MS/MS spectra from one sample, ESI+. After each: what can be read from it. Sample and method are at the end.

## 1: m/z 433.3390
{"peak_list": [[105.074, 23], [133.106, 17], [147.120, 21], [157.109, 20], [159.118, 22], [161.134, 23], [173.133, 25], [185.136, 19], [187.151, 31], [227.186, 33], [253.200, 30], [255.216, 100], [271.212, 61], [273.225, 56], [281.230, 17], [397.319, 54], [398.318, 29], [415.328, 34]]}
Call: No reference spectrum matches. No formula scored well. Losses from the precursor: H2O to 415.328, 2 H2O to 397.319. By mass alone: 173.133 C13H17+. It comes off at 9.5 min.

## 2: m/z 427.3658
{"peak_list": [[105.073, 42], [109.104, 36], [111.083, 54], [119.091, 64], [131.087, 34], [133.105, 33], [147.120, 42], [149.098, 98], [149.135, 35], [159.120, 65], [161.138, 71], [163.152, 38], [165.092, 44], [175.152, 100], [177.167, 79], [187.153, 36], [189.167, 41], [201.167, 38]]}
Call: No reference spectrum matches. No formula scored well. It comes off at 9.5 min.

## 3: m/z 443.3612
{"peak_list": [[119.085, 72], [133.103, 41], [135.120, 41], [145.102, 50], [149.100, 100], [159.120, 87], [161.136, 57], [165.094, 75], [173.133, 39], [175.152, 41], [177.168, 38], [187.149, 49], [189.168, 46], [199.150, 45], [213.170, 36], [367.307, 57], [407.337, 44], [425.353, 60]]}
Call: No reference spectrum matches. No formula scored well. Losses from the precursor: 2 H2O to 407.337. By mass alone: 173.133 C13H17+, 119.085 C9H11+. It comes off at 9.5 min.

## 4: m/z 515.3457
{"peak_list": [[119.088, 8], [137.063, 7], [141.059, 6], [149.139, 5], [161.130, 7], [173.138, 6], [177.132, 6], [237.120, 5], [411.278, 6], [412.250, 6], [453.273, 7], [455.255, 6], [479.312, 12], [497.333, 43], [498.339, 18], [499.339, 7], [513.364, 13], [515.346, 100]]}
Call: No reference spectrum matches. No formula scored well. Losses from the precursor: H2O to 497.333. By mass alone: 149.139 C5H17N4O+. It comes off at 9.3 min.

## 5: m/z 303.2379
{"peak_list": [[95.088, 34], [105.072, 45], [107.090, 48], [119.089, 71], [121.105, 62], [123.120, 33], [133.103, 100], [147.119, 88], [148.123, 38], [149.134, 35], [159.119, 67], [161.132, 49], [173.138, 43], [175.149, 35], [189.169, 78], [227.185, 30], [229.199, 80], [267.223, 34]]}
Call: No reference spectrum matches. No formula scored well. It comes off at 9.3 min.

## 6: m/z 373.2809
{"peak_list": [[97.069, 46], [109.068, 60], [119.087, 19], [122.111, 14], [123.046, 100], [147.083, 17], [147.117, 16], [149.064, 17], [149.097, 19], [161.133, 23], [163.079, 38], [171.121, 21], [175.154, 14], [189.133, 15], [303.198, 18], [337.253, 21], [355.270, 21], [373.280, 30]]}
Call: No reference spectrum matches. No formula scored well. Losses from the precursor: H2O to 355.270. By mass alone: 161.133 C12H17+, 147.117 C11H15+. It comes off at 9.5 min.

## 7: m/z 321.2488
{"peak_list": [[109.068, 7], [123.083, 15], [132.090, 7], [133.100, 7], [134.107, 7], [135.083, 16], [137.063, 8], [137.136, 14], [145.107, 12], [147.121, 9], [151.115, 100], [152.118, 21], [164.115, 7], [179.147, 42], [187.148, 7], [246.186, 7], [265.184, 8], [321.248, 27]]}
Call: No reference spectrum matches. No formula scored well. By mass alone: 145.107 C5H13N4O+. It comes off at 9.4 min.

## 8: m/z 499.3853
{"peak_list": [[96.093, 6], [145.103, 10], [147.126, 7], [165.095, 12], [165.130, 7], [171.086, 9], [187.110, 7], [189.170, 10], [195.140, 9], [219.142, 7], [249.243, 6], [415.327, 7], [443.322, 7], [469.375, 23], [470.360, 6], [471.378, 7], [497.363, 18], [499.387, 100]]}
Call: Tentative composition C24H56N2O6P+. Another ion of the same compound would help confirm this. It comes off at 9.3 min.

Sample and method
Organisms in the study include: Homo sapiens, Rattus norvegicus
Acquired on: maXis
Preparation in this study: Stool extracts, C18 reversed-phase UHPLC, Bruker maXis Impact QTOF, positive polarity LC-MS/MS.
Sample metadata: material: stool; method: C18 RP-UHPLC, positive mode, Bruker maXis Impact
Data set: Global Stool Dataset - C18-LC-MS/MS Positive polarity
